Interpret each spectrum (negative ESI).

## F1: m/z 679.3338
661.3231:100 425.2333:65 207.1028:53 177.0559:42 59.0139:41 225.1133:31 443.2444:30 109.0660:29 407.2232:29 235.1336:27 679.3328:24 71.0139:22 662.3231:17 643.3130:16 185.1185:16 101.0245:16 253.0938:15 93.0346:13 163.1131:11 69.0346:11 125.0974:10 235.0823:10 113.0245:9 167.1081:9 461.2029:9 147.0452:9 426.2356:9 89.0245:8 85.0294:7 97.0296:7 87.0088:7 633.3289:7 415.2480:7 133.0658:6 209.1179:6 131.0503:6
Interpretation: Tentative composition C35H51O13-. CE 27.5.
Peak assignments: 59.0139 C2H3O2-; 69.0346 C4H5O-; 71.0139 C3H3O2-; 85.0294 C4H5O2-; 87.0088 C3H3O3-; 89.0245 C3H5O3-; 93.0346 C6H5O-; 97.0296 C5H5O2-; 101.0245 C4H5O3-; 109.0660 C7H9O-; 113.0245 C5H5O3-; 125.0974 C8H13O-; 131.0503 C9H7O-; 133.0658 C9H9O-; 147.0452 C9H7O2-; 163.1131 C11H15O-; 167.1081 C10H15O2-; 177.0559 C10H9O3-; 185.1185 C10H17O3-; 207.1028 C12H15O3-; 225.1133 C12H17O4-; 235.0823 C9H15O7-; 253.0938 C9H17O8-; 407.2232 C26H31O4-; 443.2444 C26H35O6-; 461.2029 C21H33O11-; 633.3289 C34H49O11- (loss of CH2O2); 643.3130 C35H47O11- (loss of 2 H2O); 661.3231 C35H49O12- (loss of H2O); 679.3328 C35H51O13- precursor

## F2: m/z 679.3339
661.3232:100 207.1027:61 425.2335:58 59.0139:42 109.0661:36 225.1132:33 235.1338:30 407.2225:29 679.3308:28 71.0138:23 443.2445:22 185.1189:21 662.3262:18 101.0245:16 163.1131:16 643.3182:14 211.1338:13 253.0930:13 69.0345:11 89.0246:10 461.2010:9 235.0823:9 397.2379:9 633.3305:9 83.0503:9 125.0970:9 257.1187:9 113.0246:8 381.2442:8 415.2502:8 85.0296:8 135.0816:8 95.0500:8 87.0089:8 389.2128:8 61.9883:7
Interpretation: Tentative composition C35H51O13-. CE 27.5.
Peak assignments: 59.0139 C2H3O2-; 69.0345 C4H5O-; 71.0138 C3H3O2-; 83.0503 C5H7O-; 85.0296 C4H5O2-; 87.0089 C3H3O3-; 89.0246 C3H5O3-; 95.0500 C6H7O-; 101.0245 C4H5O3-; 109.0661 C7H9O-; 113.0246 C5H5O3-; 125.0970 C8H13O-; 135.0816 C9H11O-; 163.1131 C11H15O-; 185.1189 C10H17O3-; 207.1027 C12H15O3-; 211.1338 C12H19O3-; 225.1132 C12H17O4-; 235.0823 C9H15O7-; 235.1338 C14H19O3-; 253.0930 C9H17O8-; 257.1187 C16H17O3-; 381.2442 C25H33O3-; 415.2502 C25H35O5-; 425.2335 C26H33O5-; 443.2445 C26H35O6-; 633.3305 C34H49O11- (loss of CH2O2); 661.3232 C35H49O12- (loss of H2O); 679.3308 C35H51O13- precursor

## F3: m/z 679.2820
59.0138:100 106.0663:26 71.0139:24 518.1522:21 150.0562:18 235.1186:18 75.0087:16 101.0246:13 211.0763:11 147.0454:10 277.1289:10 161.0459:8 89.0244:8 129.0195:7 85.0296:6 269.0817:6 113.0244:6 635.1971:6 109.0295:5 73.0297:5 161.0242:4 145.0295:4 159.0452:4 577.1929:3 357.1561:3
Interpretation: Tentative composition C30H47O17-. CE 27.5.
Peak assignments: 59.0138 C2H3O2-; 71.0139 C3H3O2-; 73.0297 C3H5O2-; 75.0087 C2H3O3-; 85.0296 C4H5O2-; 89.0244 C3H5O3-; 101.0246 C4H5O3-; 109.0295 C6H5O2-; 113.0244 C5H5O3-; 129.0195 C5H5O4-; 147.0454 C9H7O2-; 161.0459 C6H9O5-; 211.0763 C14H11O2-; 235.1186 C10H19O6-

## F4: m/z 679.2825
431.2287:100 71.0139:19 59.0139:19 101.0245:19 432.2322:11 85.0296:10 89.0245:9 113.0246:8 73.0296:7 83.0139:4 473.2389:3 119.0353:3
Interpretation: Likely formula C30H48O17 ([M-H]-, ion C30H47O17-). CE 27.5.
Peak assignments: 59.0139 C2H3O2-; 71.0139 C3H3O2-; 73.0296 C3H5O2-; 85.0296 C4H5O2-; 89.0245 C3H5O3-; 101.0245 C4H5O3-; 113.0246 C5H5O3-; 431.2287 C21H35O9-

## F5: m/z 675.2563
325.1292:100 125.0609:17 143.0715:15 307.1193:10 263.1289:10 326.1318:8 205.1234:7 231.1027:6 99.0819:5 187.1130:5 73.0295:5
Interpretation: Fragments with one fitting formula: 143.0715 C7H11O3-, 125.0609 C7H9O2-, 99.0819 C6H11O-. CE 27.5.

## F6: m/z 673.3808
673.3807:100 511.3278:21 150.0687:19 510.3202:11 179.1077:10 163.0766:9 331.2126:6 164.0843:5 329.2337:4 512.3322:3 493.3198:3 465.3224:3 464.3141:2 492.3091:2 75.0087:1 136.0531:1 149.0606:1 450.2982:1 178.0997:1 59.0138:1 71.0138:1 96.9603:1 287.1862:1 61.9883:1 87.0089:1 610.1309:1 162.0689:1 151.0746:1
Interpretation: Precursor loses C6H12O6 to 493.3198. Fragments with one fitting formula: 87.0089 C3H3O3-, 75.0087 C2H3O3-, 71.0138 C3H3O2-, 59.0138 C2H3O2-. CE 27.5.

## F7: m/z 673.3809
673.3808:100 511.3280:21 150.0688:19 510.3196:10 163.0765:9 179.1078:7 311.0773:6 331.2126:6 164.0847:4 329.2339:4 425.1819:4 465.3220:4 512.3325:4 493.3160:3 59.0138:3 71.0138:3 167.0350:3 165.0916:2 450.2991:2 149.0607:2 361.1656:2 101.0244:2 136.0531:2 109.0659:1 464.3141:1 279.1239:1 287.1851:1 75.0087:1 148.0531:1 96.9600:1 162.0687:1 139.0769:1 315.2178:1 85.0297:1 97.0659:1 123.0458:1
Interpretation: Precursor loses C6H10O5 to 511.3280. Fragments with one fitting formula: 109.0659 C7H9O-, 101.0244 C4H5O3-, 75.0087 C2H3O3-, 71.0138 C3H3O2-, 59.0138 C2H3O2-. CE 27.5.

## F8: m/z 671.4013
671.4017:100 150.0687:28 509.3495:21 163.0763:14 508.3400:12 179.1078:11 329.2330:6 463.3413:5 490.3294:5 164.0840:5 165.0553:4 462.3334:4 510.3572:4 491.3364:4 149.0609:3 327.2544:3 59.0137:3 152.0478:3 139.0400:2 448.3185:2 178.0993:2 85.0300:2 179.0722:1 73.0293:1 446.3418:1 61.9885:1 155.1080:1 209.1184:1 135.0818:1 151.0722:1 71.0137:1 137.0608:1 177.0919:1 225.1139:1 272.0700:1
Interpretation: Likely formula C35H60O12 ([M-H]-, ion C35H59O12-). Class: Prenol lipids. CE 27.5.
Peak assignments: 59.0137 C2H3O2-; 73.0293 C3H5O2-; 85.0300 C4H5O2-; 139.0400 C7H7O3-; 149.0609 C9H9O2-; 150.0687 C9H10O2-•; 155.1080 C9H15O2-; 163.0763 C10H11O2-; 164.0840 C10H12O2-•; 165.0553 C9H9O3-; 179.0722 C10H11O3-; 179.1078 C11H15O2-; 209.1184 C12H17O3-; 327.2544 C19H35O4-; 509.3495 C29H49O7-; 510.3572 C29H50O7-•; 671.4017 C35H59O12- precursor

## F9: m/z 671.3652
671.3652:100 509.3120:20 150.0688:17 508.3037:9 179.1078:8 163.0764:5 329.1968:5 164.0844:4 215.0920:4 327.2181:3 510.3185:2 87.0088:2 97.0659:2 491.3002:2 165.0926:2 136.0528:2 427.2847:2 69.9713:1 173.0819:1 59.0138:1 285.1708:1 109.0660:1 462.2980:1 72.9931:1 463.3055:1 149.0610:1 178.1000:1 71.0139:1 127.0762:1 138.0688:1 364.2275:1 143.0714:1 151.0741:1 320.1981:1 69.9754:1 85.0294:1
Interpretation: Likely formula C34H56O13 ([M-H]-, ion C34H55O13-). CE 27.5.

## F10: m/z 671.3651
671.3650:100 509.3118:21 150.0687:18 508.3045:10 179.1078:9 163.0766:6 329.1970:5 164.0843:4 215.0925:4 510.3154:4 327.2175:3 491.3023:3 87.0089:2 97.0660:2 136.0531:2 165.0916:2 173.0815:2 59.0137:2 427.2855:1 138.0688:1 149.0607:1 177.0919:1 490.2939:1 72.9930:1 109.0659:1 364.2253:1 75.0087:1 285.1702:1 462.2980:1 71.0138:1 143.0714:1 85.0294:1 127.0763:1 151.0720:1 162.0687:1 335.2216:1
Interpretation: Likely formula C34H56O13 ([M-H]-, ion C34H55O13-). CE 27.5.
Peak assignments: 59.0137 C2H3O2-; 71.0138 C3H3O2-; 72.9930 C2HO3-; 75.0087 C2H3O3-; 87.0089 C3H3O3-; 97.0660 C6H9O-; 109.0659 C7H9O-; 136.0531 C8H8O2-•; 143.0714 C7H11O3-; 149.0607 C9H9O2-; 150.0687 C9H10O2-•; 163.0766 C10H11O2-; 164.0843 C10H12O2-•; 165.0916 C10H13O2-; 177.0919 C11H13O2-; 179.1078 C11H15O2-; 215.0925 C10H15O5-; 329.1970 C17H29O6-; 427.2855 C27H39O4-; 491.3023 C28H43O7-; 508.3045 C28H44O8-•; 671.3650 C34H55O13- precursor

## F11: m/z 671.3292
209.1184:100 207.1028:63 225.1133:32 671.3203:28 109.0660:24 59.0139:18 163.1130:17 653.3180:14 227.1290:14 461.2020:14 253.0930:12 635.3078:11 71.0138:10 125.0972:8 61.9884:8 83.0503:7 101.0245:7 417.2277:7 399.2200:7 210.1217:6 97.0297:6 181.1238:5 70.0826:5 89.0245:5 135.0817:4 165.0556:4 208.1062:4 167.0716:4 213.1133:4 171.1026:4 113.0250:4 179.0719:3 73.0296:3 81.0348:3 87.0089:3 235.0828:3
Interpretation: Likely formula C33H52O14 ([M-H]-, ion C33H51O14-). CE 27.5.
Peak assignments: 59.0139 C2H3O2-; 71.0138 C3H3O2-; 83.0503 C5H7O-; 89.0245 C3H5O3-; 97.0297 C5H5O2-; 101.0245 C4H5O3-; 109.0660 C7H9O-; 125.0972 C8H13O-; 135.0817 C9H11O-; 163.1130 C11H15O-; 165.0556 C9H9O3-; 167.0716 C9H11O3-; 181.1238 C11H17O2-; 207.1028 C12H15O3-; 209.1184 C12H17O3-; 213.1133 C11H17O4-; 225.1133 C12H17O4-; 227.1290 C12H19O4-; 253.0930 C9H17O8-; 399.2200 C24H31O5-; 635.3078 C33H47O12- (loss of 2 H2O); 653.3180 C33H49O13- (loss of H2O)

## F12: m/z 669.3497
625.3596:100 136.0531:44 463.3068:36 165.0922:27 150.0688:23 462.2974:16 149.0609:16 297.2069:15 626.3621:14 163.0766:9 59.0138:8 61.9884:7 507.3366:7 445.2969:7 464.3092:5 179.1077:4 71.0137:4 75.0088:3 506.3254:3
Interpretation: Likely formula C34H54O13 ([M-H]-, ion C34H53O13-). CE 27.5.
Peak assignments: 59.0138 C2H3O2-; 136.0531 C8H8O2-•; 149.0609 C9H9O2-; 150.0688 C9H10O2-•; 163.0766 C10H11O2-; 165.0922 C10H13O2-; 179.1077 C11H15O2-; 445.2969 C27H41O5-; 463.3068 C27H43O6-; 625.3596 C33H53O11- (loss of CO2)

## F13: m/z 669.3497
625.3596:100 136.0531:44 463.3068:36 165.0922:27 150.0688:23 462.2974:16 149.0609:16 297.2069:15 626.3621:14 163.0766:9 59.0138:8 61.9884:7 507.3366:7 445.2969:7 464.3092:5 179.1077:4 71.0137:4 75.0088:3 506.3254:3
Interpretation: Likely formula C34H54O13 ([M-H]-, ion C34H53O13-). CE 27.5.
Peak assignments: 59.0138 C2H3O2-; 136.0531 C8H8O2-•; 149.0609 C9H9O2-; 150.0688 C9H10O2-•; 163.0766 C10H11O2-; 165.0922 C10H13O2-; 179.1077 C11H15O2-; 445.2969 C27H41O5-; 463.3068 C27H43O6-; 625.3596 C33H53O11- (loss of CO2)

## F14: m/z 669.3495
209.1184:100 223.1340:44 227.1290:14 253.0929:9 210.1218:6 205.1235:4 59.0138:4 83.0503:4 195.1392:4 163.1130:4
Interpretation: Tentative composition C34H53O13-. CE 27.5.
Peak assignments: 59.0138 C2H3O2-; 83.0503 C5H7O-; 163.1130 C11H15O-; 195.1392 C12H19O2-; 205.1235 C13H17O2-; 209.1184 C12H17O3-; 223.1340 C13H19O3-; 227.1290 C12H19O4-; 253.0929 C9H17O8-

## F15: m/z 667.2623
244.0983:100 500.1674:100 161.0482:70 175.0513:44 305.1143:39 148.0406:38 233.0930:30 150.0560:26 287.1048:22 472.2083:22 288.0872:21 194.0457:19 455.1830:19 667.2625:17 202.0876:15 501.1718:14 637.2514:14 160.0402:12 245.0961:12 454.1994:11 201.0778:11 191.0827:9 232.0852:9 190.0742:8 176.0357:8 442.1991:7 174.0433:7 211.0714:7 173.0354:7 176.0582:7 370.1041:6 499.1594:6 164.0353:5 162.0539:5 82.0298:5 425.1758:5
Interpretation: Fragments with one fitting formula: 164.0353 C8H6NO3-, 82.0298 C4H4NO-. CE 27.5.

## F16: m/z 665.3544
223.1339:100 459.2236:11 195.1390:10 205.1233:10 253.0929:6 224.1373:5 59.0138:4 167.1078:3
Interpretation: Tentative composition C35H53O12-. CE 27.5.
Peak assignments: 195.1390 C12H19O2-; 205.1233 C13H17O2-; 223.1339 C13H19O3-; 253.0929 C9H17O8-

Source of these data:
Organism listed for the study: Nephrolepis auriculata
MS platform: Q Exactive
Study: Reference metabolome of Nephrolepis auriculata, several tissues, redundant spectra removed
